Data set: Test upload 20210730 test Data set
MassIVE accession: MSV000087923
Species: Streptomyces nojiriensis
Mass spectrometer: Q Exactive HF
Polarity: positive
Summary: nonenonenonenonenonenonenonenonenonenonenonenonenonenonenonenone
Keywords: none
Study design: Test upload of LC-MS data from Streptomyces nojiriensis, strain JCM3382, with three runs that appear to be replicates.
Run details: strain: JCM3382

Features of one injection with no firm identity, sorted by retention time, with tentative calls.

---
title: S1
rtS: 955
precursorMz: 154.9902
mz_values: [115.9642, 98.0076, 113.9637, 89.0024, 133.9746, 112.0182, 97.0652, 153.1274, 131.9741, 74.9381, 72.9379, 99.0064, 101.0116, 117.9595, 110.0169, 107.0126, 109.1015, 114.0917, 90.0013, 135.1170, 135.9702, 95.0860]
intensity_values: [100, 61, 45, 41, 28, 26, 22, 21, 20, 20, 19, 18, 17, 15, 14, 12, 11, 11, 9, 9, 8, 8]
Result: No annotation.

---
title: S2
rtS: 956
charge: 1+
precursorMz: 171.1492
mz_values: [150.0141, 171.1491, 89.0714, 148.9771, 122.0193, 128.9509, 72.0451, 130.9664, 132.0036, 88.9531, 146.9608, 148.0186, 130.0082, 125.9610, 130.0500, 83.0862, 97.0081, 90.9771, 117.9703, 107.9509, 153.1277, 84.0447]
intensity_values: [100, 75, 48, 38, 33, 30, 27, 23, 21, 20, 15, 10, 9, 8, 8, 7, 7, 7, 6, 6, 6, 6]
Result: Tentative composition C9H19N2O+. This spectrum alone may not be enough to confirm it. Much of the strong signal is not assigned to this ion.

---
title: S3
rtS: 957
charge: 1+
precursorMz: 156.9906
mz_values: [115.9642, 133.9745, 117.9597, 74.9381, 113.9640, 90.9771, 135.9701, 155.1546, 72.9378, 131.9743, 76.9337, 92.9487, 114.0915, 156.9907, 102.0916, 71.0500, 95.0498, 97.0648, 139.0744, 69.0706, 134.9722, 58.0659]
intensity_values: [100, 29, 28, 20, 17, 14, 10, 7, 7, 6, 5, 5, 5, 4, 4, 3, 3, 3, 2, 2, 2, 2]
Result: Reads as inorganic or metal-containing ion.

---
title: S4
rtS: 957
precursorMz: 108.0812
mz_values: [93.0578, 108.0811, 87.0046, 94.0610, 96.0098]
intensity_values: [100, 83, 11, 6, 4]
assignment: ["C6H7N+•", "C7H10N+ (precursor)", null, null, null]
Result: [M+H]+ of C7H9N; probably N-Methylaniline, CNc1ccccc1 or a near isomer. Class: Organonitrogen compounds.
Structure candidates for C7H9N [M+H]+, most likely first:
- N-Methylaniline, CNc1ccccc1 29%
- something else 71%

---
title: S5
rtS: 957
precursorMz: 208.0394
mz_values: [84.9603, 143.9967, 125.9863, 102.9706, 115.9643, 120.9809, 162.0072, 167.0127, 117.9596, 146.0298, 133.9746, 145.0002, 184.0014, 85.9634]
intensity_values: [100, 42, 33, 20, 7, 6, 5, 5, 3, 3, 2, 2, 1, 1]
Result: Reads as calcium adduct ion (CaC7H10N3O2+).

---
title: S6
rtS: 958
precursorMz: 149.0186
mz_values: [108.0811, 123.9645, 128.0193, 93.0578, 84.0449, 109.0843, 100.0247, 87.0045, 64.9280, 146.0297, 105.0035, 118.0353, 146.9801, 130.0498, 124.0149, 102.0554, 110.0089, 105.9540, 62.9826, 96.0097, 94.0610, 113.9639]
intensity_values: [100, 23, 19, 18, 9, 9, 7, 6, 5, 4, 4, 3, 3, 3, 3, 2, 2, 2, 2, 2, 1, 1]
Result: No annotation.

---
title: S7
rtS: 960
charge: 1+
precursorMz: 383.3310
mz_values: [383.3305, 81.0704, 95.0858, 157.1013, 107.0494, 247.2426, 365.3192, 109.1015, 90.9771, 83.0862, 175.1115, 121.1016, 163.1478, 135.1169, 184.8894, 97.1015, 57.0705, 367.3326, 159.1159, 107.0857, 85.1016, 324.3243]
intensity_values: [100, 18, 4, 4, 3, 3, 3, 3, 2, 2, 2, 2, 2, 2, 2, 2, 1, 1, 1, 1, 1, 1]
assignment: ["C27H43O+ (precursor)", "C6H9+", "C7H11+", "C12H13+", "C7H7O+", "C18H31+", null, "C8H13+", null, "C6H11+", "C12H15O+", "C9H13+", "C12H19+", "C10H15+", null, "C7H13+", "C4H9+", null, null, "C8H11+", "C6H13+", null]
Result: Ion C27H43O+, likely [M+H]+ of C27H42O; structure open. Class: Steroids and steroid derivatives.
Structure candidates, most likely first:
- 3,5-cholestadien-7-one, CC(C)CCCC(C)C1CCC2C3C(=O)C=C4C=CCCC4(C)C3CCC12C as [M+H]+ 30%
- CC(C)CCCC(C)C1CCC2C3=CC=C4CC(=O)CCC4(C)C3CCC21C as [M+H]+ 13%
- 7-Oxocholesterol, CC(C)CCCC(C)C1CCC2C3C(=O)C=C4CC(O)CCC4(C)C3CCC12C as [M+H-H2O]+ 4%
- CC(C)CCCC(C)C1CCC2C3C(C=O)=C4C=CCCC4(C)C3CCC12C as [M+H]+ 4%
- something else 49%

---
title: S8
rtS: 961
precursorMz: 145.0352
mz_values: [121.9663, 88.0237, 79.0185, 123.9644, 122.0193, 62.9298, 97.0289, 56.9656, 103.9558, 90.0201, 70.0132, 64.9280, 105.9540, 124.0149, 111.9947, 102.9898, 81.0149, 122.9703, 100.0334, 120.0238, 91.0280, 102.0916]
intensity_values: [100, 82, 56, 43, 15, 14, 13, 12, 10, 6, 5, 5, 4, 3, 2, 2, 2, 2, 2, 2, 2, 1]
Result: No annotation.

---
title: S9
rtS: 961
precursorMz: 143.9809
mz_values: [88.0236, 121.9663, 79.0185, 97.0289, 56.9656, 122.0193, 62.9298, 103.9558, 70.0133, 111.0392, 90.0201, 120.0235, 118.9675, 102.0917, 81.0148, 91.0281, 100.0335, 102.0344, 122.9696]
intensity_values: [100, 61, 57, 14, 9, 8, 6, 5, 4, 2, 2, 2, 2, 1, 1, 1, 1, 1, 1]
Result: Unassigned.

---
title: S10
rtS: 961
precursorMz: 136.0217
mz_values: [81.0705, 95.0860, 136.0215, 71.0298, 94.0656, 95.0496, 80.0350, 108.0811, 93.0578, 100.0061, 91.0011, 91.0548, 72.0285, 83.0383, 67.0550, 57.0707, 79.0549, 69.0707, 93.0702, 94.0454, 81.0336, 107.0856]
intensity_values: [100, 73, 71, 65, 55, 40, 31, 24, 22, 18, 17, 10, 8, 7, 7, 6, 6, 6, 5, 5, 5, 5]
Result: Tentative composition C7H6NS+. This spectrum alone may not be enough to confirm it.

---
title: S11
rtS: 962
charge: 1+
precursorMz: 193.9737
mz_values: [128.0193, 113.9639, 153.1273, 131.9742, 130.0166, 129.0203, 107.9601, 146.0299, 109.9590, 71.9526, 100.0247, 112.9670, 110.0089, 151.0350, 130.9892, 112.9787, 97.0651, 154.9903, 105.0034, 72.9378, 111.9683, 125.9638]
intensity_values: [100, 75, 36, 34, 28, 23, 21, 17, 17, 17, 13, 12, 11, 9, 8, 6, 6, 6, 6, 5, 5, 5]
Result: No confident match or formula.

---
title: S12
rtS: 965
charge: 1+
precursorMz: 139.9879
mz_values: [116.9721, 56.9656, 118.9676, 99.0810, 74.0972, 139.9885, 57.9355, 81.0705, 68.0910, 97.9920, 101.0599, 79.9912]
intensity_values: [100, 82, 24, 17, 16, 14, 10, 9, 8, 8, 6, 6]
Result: Reads as inorganic or metal-containing ion.

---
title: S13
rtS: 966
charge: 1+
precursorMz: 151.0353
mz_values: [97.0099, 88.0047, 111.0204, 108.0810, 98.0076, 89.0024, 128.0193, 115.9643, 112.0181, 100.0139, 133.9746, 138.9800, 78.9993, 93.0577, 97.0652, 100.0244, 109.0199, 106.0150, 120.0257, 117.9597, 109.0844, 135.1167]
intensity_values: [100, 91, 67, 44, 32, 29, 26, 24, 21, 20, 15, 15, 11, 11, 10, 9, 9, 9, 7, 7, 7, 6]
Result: No annotation.

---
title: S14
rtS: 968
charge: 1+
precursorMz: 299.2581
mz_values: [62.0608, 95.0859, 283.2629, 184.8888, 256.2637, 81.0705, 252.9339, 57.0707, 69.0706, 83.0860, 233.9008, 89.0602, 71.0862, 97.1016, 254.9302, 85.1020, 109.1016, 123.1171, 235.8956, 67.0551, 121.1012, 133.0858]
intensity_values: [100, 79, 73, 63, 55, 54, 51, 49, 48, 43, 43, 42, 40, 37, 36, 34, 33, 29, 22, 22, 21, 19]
assignment: [null, "C7H11+", null, null, null, "C6H9+", null, "C4H9+", "C5H9+", "C6H11+", null, null, "C5H11+", "C7H13+", null, "C6H13+", "C8H13+", "C9H15+", null, "C5H7+", "C9H13+", null]
Result: Ion formula C18H35O3+; adduct and structure open.

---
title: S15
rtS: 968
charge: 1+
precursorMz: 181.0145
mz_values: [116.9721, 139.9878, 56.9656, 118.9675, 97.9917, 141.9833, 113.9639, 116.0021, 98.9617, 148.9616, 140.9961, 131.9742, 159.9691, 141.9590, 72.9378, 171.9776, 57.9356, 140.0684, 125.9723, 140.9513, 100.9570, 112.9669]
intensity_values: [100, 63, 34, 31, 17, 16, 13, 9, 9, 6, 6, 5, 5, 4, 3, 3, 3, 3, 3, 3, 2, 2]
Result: Reads as inorganic or metal-containing ion.

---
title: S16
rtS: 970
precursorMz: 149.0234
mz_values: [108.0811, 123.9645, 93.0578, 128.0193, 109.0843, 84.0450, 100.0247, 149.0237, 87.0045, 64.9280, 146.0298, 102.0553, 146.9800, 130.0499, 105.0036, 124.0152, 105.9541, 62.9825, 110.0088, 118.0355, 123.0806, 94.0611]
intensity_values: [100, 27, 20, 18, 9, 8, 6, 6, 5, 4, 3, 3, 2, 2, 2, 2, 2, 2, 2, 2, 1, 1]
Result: Tentative composition C8H5O3+. Possibly formed in the source. Much of the strong signal is not assigned to this ion.

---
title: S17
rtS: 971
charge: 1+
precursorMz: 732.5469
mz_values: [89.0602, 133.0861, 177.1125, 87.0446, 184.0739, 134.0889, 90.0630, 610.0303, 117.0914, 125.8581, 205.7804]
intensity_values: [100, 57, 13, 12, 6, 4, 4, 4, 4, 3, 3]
assignment: ["C4H9O2+", "C6H13O3+", "C8H17O4+", "C4H7O2+", null, null, null, null, null, null, null]
Result: Tentatively CCCCCCCCCCCCOCCOCCOCCOCCOCCOCCOCCOCCOCCOCCOCCOCCO or a related isomer (C36H74O13, [M+NH4]+). Class: Organooxygen compounds.
Structure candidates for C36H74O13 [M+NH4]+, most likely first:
- CCCCCCCCCCCCOCCOCCOCCOCCOCCOCCOCCOCCOCCOCCOCCOCCO 59%
- CCCCCCCCCCCCC(O)COCCOCCOCCOCCOCCOCCOCCOCCOCCOCCOCCO 3%
- something else 38%

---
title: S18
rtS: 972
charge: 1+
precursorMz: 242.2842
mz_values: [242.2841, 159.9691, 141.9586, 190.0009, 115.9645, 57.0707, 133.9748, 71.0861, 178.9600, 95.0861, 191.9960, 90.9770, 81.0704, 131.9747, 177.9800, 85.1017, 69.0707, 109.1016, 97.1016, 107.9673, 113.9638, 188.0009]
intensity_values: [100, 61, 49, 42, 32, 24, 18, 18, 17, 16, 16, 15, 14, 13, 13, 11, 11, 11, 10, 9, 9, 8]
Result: Tentative composition C16H36N+. This spectrum alone may not be enough to confirm it. Much of the strong signal is not assigned to this ion.

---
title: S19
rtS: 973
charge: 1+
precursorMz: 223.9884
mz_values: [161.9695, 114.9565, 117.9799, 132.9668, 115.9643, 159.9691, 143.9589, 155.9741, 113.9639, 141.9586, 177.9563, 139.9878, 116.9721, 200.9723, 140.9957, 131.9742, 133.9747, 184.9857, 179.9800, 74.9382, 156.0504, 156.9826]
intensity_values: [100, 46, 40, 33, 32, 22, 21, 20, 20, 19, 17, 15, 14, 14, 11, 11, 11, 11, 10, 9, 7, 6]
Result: Reads as inorganic or metal-containing ion.

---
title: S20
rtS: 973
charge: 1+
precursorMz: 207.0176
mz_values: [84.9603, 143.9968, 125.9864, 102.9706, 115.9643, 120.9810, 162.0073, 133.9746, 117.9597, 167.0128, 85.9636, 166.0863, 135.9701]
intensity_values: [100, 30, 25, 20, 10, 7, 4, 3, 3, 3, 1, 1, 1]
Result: Reads as inorganic or metal-containing ion.

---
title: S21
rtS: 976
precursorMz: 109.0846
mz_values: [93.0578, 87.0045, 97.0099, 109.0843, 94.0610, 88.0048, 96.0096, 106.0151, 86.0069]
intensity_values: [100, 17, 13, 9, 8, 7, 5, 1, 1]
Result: Likely N-Methylaniline, CNc1ccccc1 (C7H9N, [M+H]+). The selected precursor is its M+1 isotope peak.

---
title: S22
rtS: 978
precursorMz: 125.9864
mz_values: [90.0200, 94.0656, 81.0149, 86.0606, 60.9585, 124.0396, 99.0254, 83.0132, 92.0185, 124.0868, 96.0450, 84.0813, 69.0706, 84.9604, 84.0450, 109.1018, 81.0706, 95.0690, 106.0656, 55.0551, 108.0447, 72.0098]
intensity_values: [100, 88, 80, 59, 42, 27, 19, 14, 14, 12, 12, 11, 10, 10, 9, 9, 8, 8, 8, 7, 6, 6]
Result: Unknown.
